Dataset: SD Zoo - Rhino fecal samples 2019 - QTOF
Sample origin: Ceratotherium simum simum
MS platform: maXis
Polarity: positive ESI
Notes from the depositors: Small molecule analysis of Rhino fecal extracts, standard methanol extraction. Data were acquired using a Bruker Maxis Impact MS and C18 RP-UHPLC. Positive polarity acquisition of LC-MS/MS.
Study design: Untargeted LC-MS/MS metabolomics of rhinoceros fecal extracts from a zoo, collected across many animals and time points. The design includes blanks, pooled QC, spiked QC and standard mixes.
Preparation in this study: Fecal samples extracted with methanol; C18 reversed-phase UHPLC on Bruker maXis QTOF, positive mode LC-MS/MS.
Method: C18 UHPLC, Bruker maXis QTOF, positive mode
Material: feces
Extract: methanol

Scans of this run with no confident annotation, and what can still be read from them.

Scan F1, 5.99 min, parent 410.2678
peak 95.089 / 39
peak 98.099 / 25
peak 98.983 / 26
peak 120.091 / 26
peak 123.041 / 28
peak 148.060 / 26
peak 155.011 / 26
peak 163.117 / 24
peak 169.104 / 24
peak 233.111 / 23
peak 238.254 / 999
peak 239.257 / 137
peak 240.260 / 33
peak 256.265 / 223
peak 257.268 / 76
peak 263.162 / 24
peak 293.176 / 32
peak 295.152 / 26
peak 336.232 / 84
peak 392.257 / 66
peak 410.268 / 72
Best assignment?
Ion C19H41NO6P+, likely [M+H]+ of C19H40NO6P; structure open. A better scan would help confirm this.

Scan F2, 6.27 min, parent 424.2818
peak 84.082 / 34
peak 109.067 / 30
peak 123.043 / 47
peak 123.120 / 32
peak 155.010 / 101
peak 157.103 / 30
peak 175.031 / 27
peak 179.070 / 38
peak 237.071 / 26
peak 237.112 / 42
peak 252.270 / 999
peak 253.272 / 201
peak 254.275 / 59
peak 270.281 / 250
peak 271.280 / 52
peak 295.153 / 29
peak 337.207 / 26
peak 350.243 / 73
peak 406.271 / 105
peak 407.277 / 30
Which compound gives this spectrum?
Best ion formula, uncertain: C20H43NO6P+. A better scan would help confirm this.

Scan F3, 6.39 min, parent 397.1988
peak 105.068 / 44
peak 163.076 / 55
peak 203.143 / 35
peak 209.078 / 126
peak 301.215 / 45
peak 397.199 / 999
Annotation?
Best ion formula, uncertain: C22H30NaO5+.

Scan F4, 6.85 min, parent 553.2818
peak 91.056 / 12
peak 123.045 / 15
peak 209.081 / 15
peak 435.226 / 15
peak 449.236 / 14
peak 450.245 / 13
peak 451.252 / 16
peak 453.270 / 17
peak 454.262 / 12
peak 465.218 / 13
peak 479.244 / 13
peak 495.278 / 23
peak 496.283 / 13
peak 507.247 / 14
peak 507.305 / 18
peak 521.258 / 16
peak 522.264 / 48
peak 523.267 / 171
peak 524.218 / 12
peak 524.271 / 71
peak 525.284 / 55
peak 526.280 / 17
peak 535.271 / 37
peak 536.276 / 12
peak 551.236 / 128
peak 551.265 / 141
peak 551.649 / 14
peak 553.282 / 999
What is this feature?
Best ion formula, uncertain: C30H42NaO8+. A better scan would help confirm this.

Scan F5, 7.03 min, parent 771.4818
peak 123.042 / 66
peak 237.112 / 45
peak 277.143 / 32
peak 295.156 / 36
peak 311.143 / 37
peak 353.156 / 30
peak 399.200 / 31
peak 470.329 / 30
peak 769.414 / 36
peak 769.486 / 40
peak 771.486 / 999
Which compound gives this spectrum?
Best ion formula, uncertain: C46H68NaO8+.

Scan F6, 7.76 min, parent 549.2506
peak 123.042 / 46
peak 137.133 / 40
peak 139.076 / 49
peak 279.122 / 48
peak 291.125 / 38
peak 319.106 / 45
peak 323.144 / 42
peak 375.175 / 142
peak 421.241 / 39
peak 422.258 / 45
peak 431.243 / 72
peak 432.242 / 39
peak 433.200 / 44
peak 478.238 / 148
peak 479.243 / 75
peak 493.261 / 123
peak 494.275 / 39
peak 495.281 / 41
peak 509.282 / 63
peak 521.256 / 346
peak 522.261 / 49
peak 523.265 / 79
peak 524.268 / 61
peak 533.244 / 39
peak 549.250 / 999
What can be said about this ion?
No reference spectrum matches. No formula scored well. Losses from the precursor: CO to 521.256. Low-mass fragments fit 137.133 C10H17+.

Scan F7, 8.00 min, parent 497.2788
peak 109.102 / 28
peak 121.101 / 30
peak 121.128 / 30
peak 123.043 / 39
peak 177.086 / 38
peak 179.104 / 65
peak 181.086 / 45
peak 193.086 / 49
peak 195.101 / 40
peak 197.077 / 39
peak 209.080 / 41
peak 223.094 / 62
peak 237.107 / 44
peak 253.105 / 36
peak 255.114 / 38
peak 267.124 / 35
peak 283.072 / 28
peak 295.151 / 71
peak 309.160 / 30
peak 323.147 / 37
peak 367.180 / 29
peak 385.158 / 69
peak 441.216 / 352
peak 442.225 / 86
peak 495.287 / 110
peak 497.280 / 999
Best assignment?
Best ion formula, uncertain: C24H41N4O5S+. A better scan would help confirm this.

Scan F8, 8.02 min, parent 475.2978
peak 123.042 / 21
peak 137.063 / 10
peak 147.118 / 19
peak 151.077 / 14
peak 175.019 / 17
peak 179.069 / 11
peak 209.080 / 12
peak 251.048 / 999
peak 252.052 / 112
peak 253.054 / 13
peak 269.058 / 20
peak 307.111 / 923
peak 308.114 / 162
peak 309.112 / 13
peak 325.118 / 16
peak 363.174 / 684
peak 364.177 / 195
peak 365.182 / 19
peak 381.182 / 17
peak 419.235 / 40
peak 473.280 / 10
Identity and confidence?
Peaks explained: 419.235 C24H36O4P+, 363.174 C20H28O4P+, 307.111 C16H20O4P+, 251.048 C12H12O4P+. Ion C28H44O4P+, likely [M+H]+ of C28H43O4P; structure open. Likely class: Organic phosphoric acids and derivatives.
Structure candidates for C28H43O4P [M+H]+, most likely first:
- 30% bis(2,4-ditert-butylphenyl) hydrogen phosphate, CC(C)(C)c1ccc(OP(=O)(O)Oc2ccc(C(C)(C)C)cc2C(C)(C)C)c(C(C)(C)C)c1
- 7% bis(2,6-ditert-butylphenyl) hydrogen phosphate, CC(C)(C)c1cccc(C(C)(C)C)c1OP(=O)(O)Oc1c(C(C)(C)C)cccc1C(C)(C)C
- 4% CC(C)(C)CC(C)(C)c1ccc(OP(=O)(O)Oc2ccc(C(C)(C)CC(C)(C)C)cc2)cc1
- 3% bis(3,5-ditert-butylphenyl) hydrogen phosphate, CC(C)(C)c1cc(OP(=O)(O)Oc2cc(C(C)(C)C)cc(C(C)(C)C)c2)cc(C(C)(C)C)c1
- 56% not listed

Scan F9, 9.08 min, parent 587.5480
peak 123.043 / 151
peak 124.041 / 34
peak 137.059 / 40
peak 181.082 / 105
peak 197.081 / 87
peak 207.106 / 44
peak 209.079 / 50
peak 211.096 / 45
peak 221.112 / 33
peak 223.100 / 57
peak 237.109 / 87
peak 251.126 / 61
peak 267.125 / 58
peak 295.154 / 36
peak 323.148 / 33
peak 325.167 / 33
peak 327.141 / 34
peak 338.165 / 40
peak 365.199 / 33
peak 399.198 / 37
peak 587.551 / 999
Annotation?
Best ion formula, uncertain: C36H72N2NaO2+. This ion alone may not settle the call.

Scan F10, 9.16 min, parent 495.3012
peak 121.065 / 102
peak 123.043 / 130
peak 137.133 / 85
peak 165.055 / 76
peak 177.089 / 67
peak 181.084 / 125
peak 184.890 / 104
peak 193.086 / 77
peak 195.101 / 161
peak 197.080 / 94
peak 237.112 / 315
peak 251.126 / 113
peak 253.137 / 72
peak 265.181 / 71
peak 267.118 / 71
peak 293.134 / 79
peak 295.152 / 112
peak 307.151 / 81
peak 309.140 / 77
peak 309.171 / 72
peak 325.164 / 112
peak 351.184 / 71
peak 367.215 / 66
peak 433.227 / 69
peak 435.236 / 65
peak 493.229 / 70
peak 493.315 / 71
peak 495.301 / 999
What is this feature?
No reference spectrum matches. No formula scored well. Low-mass fragments fit 137.133 C10H17+.

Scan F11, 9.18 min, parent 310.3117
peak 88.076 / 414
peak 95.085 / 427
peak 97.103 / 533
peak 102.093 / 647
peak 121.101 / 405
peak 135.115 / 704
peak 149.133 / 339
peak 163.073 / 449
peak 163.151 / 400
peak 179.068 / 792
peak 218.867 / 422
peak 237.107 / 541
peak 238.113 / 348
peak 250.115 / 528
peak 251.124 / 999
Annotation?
Best ion formula, uncertain: C20H40NO+. A better scan would help confirm this. Some main peaks are unassigned, so the spectrum may be mixed.

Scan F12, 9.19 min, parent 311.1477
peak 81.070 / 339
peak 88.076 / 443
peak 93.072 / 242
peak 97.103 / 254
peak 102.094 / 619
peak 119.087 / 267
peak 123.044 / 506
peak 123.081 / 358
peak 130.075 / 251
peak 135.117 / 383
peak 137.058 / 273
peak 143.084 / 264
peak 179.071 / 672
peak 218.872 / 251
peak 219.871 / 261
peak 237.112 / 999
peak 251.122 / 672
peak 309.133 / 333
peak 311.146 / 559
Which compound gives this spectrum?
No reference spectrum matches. No formula scored well. Low-mass fragments fit 135.117 C10H15+, 119.087 C9H11+, 88.076 C4H10NO+, 81.070 C6H9+.

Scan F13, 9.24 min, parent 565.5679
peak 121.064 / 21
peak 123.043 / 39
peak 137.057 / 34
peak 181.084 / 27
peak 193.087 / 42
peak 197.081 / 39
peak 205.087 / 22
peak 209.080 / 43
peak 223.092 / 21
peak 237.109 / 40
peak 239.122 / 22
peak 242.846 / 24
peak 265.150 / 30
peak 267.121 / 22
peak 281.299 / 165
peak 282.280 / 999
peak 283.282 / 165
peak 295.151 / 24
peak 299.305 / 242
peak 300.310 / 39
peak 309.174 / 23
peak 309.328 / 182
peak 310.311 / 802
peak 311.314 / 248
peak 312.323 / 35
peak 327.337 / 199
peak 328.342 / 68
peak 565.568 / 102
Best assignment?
Best ion formula, uncertain: C36H73N2O2+. A better scan would help confirm this.
Structure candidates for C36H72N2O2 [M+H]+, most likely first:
- 14% N-[2-(hexadecanoylamino)ethyl]octadecanamide, CCCCCCCCCCCCCCCCCC(=O)NCCNC(=O)CCCCCCCCCCCCCCC
- 10% N-[4-(hexadecanoylamino)butyl]hexadecanamide, CCCCCCCCCCCCCCCC(=O)NCCCCNC(=O)CCCCCCCCCCCCCCC
- 76% not listed

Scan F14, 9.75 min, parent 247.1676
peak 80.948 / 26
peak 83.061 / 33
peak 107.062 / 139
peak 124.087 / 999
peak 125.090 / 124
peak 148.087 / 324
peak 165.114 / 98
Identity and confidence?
Best ion formula, uncertain: C12H19N6+.

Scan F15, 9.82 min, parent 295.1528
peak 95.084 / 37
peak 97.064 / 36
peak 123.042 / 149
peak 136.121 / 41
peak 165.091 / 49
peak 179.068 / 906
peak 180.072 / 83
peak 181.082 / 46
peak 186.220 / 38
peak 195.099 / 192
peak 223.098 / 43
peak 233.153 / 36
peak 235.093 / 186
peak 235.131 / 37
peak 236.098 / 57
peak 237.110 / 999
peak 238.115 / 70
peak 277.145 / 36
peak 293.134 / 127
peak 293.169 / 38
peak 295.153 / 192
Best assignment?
Best ion formula, uncertain: C14H24NaO5+. This ion alone may not settle the call.

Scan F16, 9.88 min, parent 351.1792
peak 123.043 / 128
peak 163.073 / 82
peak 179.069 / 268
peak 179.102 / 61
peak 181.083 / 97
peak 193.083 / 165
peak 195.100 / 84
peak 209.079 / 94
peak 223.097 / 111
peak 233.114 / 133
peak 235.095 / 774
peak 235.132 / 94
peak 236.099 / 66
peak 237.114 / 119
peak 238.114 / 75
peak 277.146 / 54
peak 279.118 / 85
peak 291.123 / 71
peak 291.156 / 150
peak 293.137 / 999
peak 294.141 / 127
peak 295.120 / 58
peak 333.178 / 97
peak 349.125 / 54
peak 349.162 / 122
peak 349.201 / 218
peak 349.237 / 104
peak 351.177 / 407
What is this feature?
Ion C17H28NaO6+, likely [M+Na]+ of C17H28O6; structure open.

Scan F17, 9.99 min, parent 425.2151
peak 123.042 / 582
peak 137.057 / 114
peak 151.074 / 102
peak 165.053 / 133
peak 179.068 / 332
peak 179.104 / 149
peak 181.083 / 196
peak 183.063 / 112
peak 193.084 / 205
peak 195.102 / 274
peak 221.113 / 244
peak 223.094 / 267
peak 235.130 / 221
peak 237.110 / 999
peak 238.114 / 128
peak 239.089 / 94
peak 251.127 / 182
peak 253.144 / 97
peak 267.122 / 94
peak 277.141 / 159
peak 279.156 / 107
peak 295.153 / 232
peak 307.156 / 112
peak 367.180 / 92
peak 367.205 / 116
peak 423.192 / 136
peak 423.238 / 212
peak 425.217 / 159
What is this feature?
Best ion formula, uncertain: C20H34NaO8+. This spectrum alone may not be enough to confirm it.

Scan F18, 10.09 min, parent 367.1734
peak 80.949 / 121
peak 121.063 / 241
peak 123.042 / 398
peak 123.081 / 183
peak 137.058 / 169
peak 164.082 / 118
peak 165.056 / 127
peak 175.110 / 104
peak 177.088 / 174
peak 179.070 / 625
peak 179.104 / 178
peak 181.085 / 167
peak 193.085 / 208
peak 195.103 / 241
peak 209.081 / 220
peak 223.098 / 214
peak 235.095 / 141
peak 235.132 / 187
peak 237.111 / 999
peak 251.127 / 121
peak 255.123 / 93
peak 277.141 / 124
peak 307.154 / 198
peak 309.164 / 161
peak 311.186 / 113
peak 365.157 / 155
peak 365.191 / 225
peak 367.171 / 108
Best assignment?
Ion C17H28NaO7+, likely [M+Na]+ of C17H28O7; structure open. A better scan would help confirm this.

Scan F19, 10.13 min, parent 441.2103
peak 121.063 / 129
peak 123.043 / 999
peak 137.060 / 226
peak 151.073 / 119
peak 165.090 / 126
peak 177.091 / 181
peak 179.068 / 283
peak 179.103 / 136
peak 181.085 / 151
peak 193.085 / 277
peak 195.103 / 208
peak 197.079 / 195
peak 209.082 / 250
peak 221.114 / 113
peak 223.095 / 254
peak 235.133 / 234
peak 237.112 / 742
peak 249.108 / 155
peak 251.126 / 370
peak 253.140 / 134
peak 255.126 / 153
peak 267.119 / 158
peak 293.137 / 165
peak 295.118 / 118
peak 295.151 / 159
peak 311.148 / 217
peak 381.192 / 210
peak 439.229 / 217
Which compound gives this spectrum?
Ion C20H34NaO9+, likely [M+Na]+ of C20H34O9; structure open. A better scan would help confirm this.
